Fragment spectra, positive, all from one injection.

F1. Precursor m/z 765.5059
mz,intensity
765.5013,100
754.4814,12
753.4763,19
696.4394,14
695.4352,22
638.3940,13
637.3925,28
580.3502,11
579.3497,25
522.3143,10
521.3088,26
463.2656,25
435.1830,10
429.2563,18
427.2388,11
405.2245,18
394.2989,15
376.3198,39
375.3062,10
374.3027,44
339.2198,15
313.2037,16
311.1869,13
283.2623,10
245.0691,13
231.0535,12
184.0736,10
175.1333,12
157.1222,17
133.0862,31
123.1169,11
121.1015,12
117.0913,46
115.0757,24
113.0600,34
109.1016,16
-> Fragments with one fitting formula: 133.0862 C6H13O3+, 123.1169 C9H15+, 121.1015 C9H13+, 117.0913 C6H13O2+, 115.0757 C6H11O2+, 113.0600 C6H9O2+, 109.1016 C8H13+. Possible markers: 133.0862 (polyethylene glycol unit). No confident formula. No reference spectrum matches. RT = 28.9 min

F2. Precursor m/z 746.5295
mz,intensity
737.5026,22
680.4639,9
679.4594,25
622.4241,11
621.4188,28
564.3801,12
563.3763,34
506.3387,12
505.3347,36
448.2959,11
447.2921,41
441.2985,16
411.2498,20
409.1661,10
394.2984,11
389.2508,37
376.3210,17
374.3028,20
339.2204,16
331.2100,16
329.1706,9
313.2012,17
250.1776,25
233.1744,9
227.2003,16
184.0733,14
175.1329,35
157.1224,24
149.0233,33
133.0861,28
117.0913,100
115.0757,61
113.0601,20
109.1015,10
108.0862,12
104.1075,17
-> Fragments with one fitting formula: 133.0861 C6H13O3+, 117.0913 C6H13O2+, 115.0757 C6H11O2+, 113.0601 C6H9O2+, 109.1015 C8H13+, 104.1075 C5H14NO+. Possible markers: 133.0861 (polyethylene glycol unit), 104.1075 (choline). No confident formula. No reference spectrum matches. RT = 28.9 min

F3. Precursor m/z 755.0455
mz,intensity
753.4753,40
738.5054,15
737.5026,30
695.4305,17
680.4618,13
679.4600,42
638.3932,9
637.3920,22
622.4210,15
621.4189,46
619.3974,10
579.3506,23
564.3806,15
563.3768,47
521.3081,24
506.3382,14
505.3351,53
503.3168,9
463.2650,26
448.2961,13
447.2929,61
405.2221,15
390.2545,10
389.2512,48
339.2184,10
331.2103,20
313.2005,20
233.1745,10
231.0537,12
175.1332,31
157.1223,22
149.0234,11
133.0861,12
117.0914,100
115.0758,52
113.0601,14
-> Fragments with one fitting formula: 133.0861 C6H13O3+, 117.0914 C6H13O2+, 115.0758 C6H11O2+, 113.0601 C6H9O2+. No confident formula. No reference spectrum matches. RT = 28.9 min

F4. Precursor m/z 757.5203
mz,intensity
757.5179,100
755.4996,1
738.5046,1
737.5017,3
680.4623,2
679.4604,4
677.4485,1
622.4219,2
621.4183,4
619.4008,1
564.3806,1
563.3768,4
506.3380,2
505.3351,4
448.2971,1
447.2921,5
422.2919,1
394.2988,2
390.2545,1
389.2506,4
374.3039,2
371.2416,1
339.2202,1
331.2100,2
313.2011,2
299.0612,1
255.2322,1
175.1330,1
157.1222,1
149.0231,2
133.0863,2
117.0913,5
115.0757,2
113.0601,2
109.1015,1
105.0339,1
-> Fragments with one fitting formula: 133.0863 C6H13O3+, 117.0913 C6H13O2+, 115.0757 C6H11O2+, 113.0601 C6H9O2+, 109.1015 C8H13+. Possible markers: 133.0863 (polyethylene glycol unit). No confident formula. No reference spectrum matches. RT = 28.9 min

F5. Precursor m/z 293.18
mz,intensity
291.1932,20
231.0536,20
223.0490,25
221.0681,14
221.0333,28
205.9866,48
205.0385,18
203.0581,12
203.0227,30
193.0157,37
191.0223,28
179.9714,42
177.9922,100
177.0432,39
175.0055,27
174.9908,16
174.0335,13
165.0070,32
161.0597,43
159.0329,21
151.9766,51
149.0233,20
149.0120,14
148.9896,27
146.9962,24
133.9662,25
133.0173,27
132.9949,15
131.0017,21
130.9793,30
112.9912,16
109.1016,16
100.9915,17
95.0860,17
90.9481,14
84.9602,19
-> Fragments with one fitting formula: 109.1016 C8H13+, 95.0860 C7H11+. No confident formula. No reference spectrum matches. RT = 28.9 min

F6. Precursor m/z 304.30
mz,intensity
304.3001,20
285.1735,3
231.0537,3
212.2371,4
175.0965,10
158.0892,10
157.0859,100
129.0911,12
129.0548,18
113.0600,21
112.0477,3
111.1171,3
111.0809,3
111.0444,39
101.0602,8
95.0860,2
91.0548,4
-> Fragments with one fitting formula: 101.0602 C5H9O2+. No confident formula. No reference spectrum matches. RT = 28.9 min

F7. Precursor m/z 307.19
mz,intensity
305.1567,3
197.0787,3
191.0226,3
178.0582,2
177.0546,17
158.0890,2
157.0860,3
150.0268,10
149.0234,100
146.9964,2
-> No confident formula. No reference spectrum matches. RT = 28.9 min

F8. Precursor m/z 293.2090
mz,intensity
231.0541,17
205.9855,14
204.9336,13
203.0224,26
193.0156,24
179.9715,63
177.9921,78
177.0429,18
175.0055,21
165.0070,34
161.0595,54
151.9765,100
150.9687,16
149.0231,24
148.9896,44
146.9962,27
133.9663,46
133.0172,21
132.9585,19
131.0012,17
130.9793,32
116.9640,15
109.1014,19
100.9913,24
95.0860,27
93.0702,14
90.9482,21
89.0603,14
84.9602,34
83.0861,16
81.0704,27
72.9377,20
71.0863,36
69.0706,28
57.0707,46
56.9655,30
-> Fragments with one fitting formula: 109.1014 C8H13+, 95.0860 C7H11+, 93.0702 C7H9+, 89.0603 C4H9O2+, 83.0861 C6H11+, 81.0704 C6H9+, 71.0863 C5H11+, 69.0706 C5H9+, 57.0707 C4H9+. No confident formula. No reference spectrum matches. RT = 28.9 min

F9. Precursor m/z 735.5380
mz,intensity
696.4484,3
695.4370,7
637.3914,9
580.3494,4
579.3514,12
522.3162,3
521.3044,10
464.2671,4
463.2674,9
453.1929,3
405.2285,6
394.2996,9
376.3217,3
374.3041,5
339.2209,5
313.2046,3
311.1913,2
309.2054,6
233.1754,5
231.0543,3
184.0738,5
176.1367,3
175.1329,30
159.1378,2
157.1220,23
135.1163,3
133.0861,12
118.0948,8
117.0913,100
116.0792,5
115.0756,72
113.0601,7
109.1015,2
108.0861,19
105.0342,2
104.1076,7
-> Fragments with one fitting formula: 133.0861 C6H13O3+, 117.0913 C6H13O2+, 115.0756 C6H11O2+, 113.0601 C6H9O2+, 104.1076 C5H14NO+. No confident formula. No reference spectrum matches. RT = 29.0 min

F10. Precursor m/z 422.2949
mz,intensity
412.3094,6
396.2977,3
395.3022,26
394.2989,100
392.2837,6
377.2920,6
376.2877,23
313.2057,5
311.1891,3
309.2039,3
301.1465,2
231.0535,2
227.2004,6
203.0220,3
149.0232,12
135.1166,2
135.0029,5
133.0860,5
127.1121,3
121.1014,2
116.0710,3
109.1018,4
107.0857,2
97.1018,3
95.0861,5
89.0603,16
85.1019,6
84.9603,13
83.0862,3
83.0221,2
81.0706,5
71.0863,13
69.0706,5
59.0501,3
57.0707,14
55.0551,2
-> Fragments with one fitting formula: 95.0861 C7H11+, 89.0603 C4H9O2+, 85.1019 C6H13+, 81.0706 C6H9+, 71.0863 C5H11+, 69.0706 C5H9+, 57.0707 C4H9+. Possible markers: 89.0603 (polyethylene glycol unit). No confident formula. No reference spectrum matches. RT = 29.0 min

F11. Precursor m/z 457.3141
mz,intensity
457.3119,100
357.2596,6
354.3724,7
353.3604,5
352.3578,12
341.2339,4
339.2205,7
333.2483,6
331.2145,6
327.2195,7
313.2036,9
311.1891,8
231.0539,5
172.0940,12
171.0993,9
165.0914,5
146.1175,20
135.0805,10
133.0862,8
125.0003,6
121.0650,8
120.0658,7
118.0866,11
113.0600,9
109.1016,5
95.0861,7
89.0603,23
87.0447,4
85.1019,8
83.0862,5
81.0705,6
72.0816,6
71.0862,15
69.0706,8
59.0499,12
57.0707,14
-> Fragments with one fitting formula: 133.0862 C6H13O3+, 121.0650 C8H9O+, 120.0658 C4H10NO3+, 118.0866 C5H12NO2+, 113.0600 C6H9O2+, 109.1016 C8H13+, 95.0861 C7H11+, 89.0603 C4H9O2+, 87.0447 C4H7O2+, 85.1019 C6H13+, 83.0862 C6H11+, 81.0705 C6H9+, 72.0816 C4H10N+, 71.0862 C5H11+, 69.0706 C5H9+, 59.0499 C3H7O+, 57.0707 C4H9+. Possible markers: 133.0862 (polyethylene glycol unit), 89.0603 (polyethylene glycol unit). No confident formula. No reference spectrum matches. RT = 29.0 min

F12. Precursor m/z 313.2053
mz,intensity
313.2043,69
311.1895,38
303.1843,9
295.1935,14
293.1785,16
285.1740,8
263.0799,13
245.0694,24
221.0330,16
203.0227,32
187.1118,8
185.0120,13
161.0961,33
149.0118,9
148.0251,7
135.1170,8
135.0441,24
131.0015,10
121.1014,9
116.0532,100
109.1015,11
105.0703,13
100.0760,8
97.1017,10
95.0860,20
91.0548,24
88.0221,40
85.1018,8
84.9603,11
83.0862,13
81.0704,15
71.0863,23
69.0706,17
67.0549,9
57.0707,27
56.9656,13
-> Fragments with one fitting formula: 135.1170 C10H15+, 121.1014 C9H13+, 109.1015 C8H13+, 105.0703 C8H9+, 100.0760 C5H10NO+, 97.1017 C7H13+, 95.0860 C7H11+, 91.0548 C7H7+, 85.1018 C6H13+, 83.0862 C6H11+, 81.0704 C6H9+, 71.0863 C5H11+, 69.0706 C5H9+, 67.0549 C5H7+, 57.0707 C4H9+. Possible markers: 91.0548 (benzyl or tropylium). No confident formula. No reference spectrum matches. RT = 29.0 min

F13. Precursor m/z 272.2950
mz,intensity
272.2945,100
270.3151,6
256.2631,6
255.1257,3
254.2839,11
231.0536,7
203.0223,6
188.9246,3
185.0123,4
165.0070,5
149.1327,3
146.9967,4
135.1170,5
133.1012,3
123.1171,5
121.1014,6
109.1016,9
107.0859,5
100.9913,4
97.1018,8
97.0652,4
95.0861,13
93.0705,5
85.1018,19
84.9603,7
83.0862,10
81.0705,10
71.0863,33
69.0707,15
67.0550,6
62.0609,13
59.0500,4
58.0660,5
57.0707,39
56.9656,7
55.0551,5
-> Fragments with one fitting formula: 85.1018 C6H13+, 71.0863 C5H11+, 69.0707 C5H9+, 67.0550 C5H7+, 62.0609 C2H8NO+, 59.0500 C3H7O+, 58.0660 C3H8N+. No confident formula. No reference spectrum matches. RT = 29.0 min

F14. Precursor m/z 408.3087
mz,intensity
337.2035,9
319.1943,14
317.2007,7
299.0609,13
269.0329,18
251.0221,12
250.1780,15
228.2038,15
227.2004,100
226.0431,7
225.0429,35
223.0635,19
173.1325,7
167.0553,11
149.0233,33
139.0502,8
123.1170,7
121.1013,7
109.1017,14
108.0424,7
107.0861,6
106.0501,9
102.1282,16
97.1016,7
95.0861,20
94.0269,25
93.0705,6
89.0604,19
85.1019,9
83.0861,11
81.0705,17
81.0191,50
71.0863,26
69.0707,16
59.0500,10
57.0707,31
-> Fragments with one fitting formula: 139.0502 C6H7N2O2+, 123.1170 C9H15+, 121.1013 C9H13+, 109.1017 C8H13+, 107.0861 C8H11+, 106.0501 C3H8NO3+, 102.1282 C6H16N+, 97.1016 C7H13+, 95.0861 C7H11+, 93.0705 C7H9+, 89.0604 C4H9O2+, 85.1019 C6H13+, 83.0861 C6H11+, 81.0705 C6H9+, 71.0863 C5H11+, 69.0707 C5H9+, 59.0500 C3H7O+. Possible markers: 89.0604 (polyethylene glycol unit). No confident formula. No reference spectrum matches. RT = 29.0 min

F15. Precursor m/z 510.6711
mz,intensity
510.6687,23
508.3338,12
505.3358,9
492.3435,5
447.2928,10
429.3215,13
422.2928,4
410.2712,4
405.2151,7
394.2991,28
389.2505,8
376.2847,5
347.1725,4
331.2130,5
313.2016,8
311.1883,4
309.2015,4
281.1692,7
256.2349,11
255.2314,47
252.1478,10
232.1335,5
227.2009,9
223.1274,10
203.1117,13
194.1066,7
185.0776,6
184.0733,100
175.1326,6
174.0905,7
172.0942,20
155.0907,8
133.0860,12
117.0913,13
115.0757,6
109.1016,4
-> Fragments with one fitting formula: 117.0913 C6H13O2+, 115.0757 C6H11O2+. No confident formula. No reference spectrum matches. RT = 29.0 min

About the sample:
Organism: Theonella swinhoei
Mass spectrometer: Q Exactive
Preparation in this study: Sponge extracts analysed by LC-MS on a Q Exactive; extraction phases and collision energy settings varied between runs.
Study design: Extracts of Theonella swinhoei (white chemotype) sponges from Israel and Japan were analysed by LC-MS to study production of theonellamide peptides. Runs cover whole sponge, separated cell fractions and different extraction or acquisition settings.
Data set: Theonella swinhoei (white chemotype)
MassIVE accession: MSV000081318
